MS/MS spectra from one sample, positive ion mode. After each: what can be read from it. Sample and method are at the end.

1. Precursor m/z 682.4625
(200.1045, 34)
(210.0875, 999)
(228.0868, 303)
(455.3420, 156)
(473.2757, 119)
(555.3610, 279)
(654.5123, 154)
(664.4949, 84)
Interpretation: [M+H]+ of C36H63N3O9; a weak lead is Enniatin A, CCC(C)C1C(=O)OC(C(C)C)C(=O)N(C)C(C(C)CC)C(=O)OC(C(C)C)C(=O)N(C)C(C(C)CC)C(=O)OC(C(C)C)C(=O)N1C or something close to it. Likely class: Peptidomimetics. A better scan would help confirm this. (p = 0.70). Retention time: 7.1 min.
Annotated peaks: m/z 210.0875 C9H12N3O3+; m/z 228.0868 C10H14NO5+; m/z 555.3610 C29H51N2O8+
Chance of each structure for C36H63N3O9 [M+H]+: Enniatin A, CCC(C)C1C(=O)OC(C(C)C)C(=O)N(C)C(C(C)CC)C(=O)OC(C(C)C)C(=O)N(C)C(C(C)CC)C(=O)OC(C(C)C)C(=O)N1C (70%); something else (30%)

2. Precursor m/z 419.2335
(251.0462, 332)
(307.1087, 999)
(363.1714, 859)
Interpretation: [M+H]+ of C24H35O4P; a weak lead is CC(C)(C)c1ccc(OP(=O)(O)Oc2ccccc2C(C)(C)C)c(C(C)(C)C)c1 or something close to it. Likely class: Organic phosphoric acids and derivatives. (p = 0.50). Retention time: 7.1 min.
Annotated peaks: m/z 251.0462 C12H12O4P+; m/z 307.1087 C16H20O4P+; m/z 363.1714 C20H28O4P+ (loss of C4H8)
Chance of each structure for C24H35O4P [M+H]+: CC(C)(C)c1ccc(OP(=O)(O)Oc2ccccc2C(C)(C)C)c(C(C)(C)C)c1 (22%); CC(C)(C)c1ccc(OP(=O)(O)Oc2ccc(C(C)(C)C)cc2C(C)(C)C)cc1 (in silico) (5%); something else (73%)

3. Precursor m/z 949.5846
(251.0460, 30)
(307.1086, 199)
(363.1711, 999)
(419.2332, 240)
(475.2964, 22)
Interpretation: Ion formula probably C56H87O8P2+. (p = 0.76). Retention time: 7.1 min.
Annotated peaks: m/z 307.1086 C16H20O4P+; m/z 363.1711 C20H28O4P+; m/z 419.2332 C24H36O4P+
Chance of each structure for C28H43O4P [2M+H]+: bis(2,4-ditert-butylphenyl) hydrogen phosphate, CC(C)(C)c1ccc(OP(=O)(O)Oc2ccc(C(C)(C)C)cc2C(C)(C)C)c(C(C)(C)C)c1 (30%); bis(2,6-ditert-butylphenyl) hydrogen phosphate, CC(C)(C)c1cccc(C(C)(C)C)c1OP(=O)(O)Oc1c(C(C)(C)C)cccc1C(C)(C)C (6%); bis(2,3-ditert-butylphenyl) hydrogen phosphate, CC(C)(C)c1cccc(OP(=O)(O)Oc2cccc(C(C)(C)C)c2C(C)(C)C)c1C(C)(C)C (3%); something else (61%)

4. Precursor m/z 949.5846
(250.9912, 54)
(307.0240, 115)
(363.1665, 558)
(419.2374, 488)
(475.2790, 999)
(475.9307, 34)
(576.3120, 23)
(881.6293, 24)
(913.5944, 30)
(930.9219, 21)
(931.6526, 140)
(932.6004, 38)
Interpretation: Ion formula probably C56H87O8P2+. Another ion of the same compound would help confirm this. Retention time: 7.1 min.

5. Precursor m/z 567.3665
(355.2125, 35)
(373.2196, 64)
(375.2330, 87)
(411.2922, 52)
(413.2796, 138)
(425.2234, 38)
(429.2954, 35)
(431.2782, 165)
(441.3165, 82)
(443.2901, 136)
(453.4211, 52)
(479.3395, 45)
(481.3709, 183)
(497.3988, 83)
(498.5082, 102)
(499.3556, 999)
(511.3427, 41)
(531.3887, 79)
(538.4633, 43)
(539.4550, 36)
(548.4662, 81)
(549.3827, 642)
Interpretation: Ion formula C35H51O6+; adduct and structure open. A better scan would help confirm this. Retention time: 7.1 min.

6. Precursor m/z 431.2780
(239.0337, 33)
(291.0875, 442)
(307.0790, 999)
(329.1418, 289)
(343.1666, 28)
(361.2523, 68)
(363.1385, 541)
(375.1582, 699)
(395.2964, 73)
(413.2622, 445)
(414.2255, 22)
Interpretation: Ion formula C26H39O5+; adduct and structure open. A better scan would help confirm this. Much of the strong signal is not assigned to this ion. Retention time: 7.1 min.

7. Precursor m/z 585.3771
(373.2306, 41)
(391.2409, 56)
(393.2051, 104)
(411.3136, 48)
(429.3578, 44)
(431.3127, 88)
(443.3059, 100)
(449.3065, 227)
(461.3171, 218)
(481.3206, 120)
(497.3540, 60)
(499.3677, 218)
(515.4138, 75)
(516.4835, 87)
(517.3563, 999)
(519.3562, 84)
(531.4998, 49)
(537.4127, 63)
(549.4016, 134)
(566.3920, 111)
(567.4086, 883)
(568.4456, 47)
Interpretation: Ion formula C35H53O7+; adduct and structure open. A better scan would help confirm this. Retention time: 7.1 min.

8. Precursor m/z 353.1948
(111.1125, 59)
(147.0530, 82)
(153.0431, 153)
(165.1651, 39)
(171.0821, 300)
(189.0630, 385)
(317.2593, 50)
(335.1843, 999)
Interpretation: C19H29O6+; most likely C19H28O6 as [M+H]+. No structure assigned. A better scan would help confirm this. (p = 0.91). Retention time: 7.1 min.
Annotated peaks: m/z 335.1843 C19H27O5+ (loss of H2O)

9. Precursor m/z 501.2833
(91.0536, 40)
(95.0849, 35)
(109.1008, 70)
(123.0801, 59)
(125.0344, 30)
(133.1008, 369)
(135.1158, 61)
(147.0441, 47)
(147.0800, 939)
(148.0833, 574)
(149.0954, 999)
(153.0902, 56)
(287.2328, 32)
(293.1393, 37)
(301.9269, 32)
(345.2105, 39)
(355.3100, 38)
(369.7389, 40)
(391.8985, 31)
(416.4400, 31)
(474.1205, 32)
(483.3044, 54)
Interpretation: C29H41O7+; most likely C29H40O7 as [M+H]+. No structure assigned. (p = 0.74). Retention time: 7.1 min.
Annotated peaks: m/z 109.1008 C8H13+; m/z 123.0801 C8H11O+; m/z 133.1008 C10H13+; m/z 135.1158 C10H15+; m/z 147.0441 C9H7O2+; m/z 147.0800 C10H11O+; m/z 149.0954 C10H13O+; m/z 153.0902 C9H13O2+

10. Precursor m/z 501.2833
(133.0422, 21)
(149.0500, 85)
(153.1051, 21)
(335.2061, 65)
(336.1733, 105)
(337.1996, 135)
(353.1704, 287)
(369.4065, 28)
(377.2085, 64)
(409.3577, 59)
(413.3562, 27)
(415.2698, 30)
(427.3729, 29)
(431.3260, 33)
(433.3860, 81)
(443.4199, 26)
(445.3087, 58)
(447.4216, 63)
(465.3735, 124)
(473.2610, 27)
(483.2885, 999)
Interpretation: Ion formula probably C29H41O7+. A better scan would help confirm this. Much of the strong signal is not assigned to this ion. Retention time: 7.2 min.

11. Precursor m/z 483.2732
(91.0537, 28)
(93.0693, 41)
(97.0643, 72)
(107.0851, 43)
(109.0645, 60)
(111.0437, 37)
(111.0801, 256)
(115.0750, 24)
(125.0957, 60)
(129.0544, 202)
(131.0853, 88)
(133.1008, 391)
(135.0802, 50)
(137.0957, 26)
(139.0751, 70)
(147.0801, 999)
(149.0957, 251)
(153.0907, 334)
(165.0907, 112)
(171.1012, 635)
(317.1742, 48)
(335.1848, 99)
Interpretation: Ion formula probably C29H39O6+. (p = 0.56). Retention time: 7.2 min.
Annotated peaks: m/z 93.0693 C7H9+; m/z 97.0643 C6H9O+; m/z 107.0851 C8H11+; m/z 109.0645 C7H9O+; m/z 111.0801 C7H11O+; m/z 125.0957 C8H13O+; m/z 129.0544 C6H9O3+; m/z 131.0853 C10H11+; m/z 133.1008 C10H13+; m/z 135.0802 C9H11O+; m/z 139.0751 C8H11O2+; m/z 147.0801 C10H11O+; m/z 149.0957 C10H13O+; m/z 153.0907 C9H13O2+; m/z 165.0907 C10H13O2+; m/z 171.1012 C9H15O3+; m/z 317.1742 C19H25O4+; m/z 335.1848 C19H27O5+
Chance of each structure for C29H38O6 [M+H]+: C=CCC1OC(c2ccc(CCC)cc2)OC2C(C(O)CO)OC(c3ccc(CCC)cc3)OC12 (11%); something else (89%)

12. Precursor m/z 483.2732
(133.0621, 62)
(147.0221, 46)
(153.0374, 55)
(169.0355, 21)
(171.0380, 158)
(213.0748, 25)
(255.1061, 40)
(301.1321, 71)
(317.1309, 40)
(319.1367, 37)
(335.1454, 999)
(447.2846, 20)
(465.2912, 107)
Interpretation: Ion formula probably C29H39O6+. Another ion of the same compound would help confirm this. Much of the strong signal is not assigned to this ion. Retention time: 7.2 min.

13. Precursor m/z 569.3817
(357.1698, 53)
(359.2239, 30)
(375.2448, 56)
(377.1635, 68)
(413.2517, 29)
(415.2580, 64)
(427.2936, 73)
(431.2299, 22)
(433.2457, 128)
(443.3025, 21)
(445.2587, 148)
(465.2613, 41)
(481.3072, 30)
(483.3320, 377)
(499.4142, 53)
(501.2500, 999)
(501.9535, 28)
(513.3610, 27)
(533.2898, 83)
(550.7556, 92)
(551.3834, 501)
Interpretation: Ion formula C35H53O6+; adduct and structure open. A better scan would help confirm this. Much of the strong signal is not assigned to this ion. Retention time: 7.2 min.

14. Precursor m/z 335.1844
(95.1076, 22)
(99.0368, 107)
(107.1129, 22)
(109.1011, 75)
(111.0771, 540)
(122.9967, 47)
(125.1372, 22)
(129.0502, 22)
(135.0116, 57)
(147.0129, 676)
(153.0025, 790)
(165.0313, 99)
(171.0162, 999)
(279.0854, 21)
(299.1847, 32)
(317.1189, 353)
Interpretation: Ion formula C19H27O5+; adduct and structure open. Another ion of the same compound would help confirm this. Much of the strong signal is not assigned to this ion. Retention time: 7.2 min.

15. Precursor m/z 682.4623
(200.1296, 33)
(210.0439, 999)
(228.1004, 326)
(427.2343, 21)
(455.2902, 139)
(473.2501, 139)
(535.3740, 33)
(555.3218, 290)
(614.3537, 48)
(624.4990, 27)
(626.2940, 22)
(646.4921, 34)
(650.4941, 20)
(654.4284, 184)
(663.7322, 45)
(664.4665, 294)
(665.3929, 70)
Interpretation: Ion formula probably C34H69NO10P+. (p = 0.55). Retention time: 7.2 min.
Annotated peaks: m/z 210.0439 C10H11O3P+•; m/z 228.1004 C14H14NO2+; m/z 473.2501 C20H42O10P+

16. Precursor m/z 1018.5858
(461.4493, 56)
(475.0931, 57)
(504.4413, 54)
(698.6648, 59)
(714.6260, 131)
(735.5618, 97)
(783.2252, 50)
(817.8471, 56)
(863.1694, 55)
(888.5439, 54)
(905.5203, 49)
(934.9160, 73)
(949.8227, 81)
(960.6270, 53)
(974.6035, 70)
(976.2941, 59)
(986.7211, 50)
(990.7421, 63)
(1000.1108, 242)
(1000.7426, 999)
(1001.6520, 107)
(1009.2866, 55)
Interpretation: Ion formula probably C58H84NO14+. Another ion of the same compound would help confirm this. Retention time: 7.2 min.

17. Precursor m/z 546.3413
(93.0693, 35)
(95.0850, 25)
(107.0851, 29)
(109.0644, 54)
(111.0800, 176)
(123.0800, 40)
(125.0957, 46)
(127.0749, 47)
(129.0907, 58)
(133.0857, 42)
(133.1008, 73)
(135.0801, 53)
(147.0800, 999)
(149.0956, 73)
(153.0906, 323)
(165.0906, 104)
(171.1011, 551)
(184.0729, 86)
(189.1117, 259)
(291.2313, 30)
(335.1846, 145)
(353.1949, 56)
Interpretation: Ion formula probably C31H48NO7+. (p = 0.57). Retention time: 7.2 min.
Annotated peaks: m/z 109.0644 C7H9O+; m/z 111.0800 C7H11O+; m/z 125.0957 C8H13O+; m/z 127.0749 C7H11O2+; m/z 129.0907 C7H13O2+; m/z 133.1008 C10H13+; m/z 135.0801 C9H11O+; m/z 147.0800 C10H11O+; m/z 149.0956 C10H13O+; m/z 153.0906 C9H13O2+; m/z 165.0906 C10H13O2+; m/z 171.1011 C9H15O3+; m/z 189.1117 C9H17O4+; m/z 335.1846 C19H27O5+; m/z 353.1949 C19H29O6+

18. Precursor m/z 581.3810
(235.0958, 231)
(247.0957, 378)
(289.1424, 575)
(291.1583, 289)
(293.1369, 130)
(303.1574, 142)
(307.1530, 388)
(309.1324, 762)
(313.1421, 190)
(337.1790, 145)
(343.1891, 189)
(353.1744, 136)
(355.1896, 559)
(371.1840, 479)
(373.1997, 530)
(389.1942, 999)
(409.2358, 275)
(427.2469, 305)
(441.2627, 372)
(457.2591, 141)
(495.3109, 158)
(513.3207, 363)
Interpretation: Ion formula probably C36H53O6+. (p = 0.58). Retention time: 7.2 min.
Annotated peaks: m/z 235.0958 C13H15O4+; m/z 247.0957 C14H15O4+; m/z 289.1424 C17H21O4+; m/z 291.1583 C17H23O4+; m/z 293.1369 C16H21O5+; m/z 303.1574 C18H23O4+; m/z 307.1530 C17H23O5+; m/z 309.1324 C16H21O6+; m/z 313.1421 C19H21O4+; m/z 337.1790 C22H25O3+; m/z 343.1891 C21H27O4+; m/z 353.1744 C22H25O4+; m/z 355.1896 C22H27O4+; m/z 371.1840 C22H27O5+; m/z 373.1997 C22H29O5+; m/z 389.1942 C22H29O6+; m/z 409.2358 C26H33O4+; m/z 427.2469 C26H35O5+; m/z 441.2627 C27H37O5+; m/z 495.3109 C31H43O5+ (loss of C5H10O); m/z 513.3207 C31H45O6+ (loss of C5H8)

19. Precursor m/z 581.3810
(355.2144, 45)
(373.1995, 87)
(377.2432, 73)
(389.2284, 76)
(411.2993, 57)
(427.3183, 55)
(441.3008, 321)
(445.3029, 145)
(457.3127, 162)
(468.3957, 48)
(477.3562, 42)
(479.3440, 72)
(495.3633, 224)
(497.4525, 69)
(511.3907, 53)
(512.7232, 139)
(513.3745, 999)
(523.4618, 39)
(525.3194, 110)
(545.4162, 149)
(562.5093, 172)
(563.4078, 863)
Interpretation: Ion formula probably C36H53O6+. A better scan would help confirm this. Retention time: 7.2 min.

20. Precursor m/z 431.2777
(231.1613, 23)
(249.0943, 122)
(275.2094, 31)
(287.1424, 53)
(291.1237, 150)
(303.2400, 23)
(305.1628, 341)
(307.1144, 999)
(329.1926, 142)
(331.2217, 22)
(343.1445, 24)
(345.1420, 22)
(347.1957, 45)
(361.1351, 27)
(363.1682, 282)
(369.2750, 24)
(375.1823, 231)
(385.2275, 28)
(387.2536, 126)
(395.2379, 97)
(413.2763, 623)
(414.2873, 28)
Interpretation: Ion formula C26H39O5+; adduct and structure open. A better scan would help confirm this. Much of the strong signal is not assigned to this ion. Retention time: 7.3 min.

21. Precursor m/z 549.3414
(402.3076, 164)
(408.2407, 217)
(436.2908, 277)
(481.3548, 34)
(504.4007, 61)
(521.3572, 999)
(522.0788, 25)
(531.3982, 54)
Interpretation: Ion formula C32H45N4O4+; adduct and structure open. A better scan would help confirm this. Much of the strong signal is not assigned to this ion. Retention time: 7.3 min.

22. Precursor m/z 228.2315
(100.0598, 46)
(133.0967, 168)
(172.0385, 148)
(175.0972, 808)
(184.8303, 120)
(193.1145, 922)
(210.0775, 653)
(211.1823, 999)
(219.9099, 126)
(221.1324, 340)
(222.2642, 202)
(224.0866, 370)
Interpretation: Ion formula probably C14H30NO+. A better scan would help confirm this. Much of the strong signal is not assigned to this ion. Retention time: 7.4 min.

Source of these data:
Source given for the study: soil microbial community
Instrument: LTQ Orbitrap Velos Pro
Method: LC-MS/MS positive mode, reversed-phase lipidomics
Time: 0 min after wet-up
Treatment: dry soil, no rewetting
Material: arid grassland soil
Study: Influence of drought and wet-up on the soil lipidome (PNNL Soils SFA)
